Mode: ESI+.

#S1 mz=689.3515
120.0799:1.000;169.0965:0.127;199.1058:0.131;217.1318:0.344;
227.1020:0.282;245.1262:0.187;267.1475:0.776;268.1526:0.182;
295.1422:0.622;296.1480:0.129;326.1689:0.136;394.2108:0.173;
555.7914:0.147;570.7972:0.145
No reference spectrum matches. No confident formula. Retention 4.1 min.

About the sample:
Species: Mus musculus
Mass spectrometer: impact
Preparation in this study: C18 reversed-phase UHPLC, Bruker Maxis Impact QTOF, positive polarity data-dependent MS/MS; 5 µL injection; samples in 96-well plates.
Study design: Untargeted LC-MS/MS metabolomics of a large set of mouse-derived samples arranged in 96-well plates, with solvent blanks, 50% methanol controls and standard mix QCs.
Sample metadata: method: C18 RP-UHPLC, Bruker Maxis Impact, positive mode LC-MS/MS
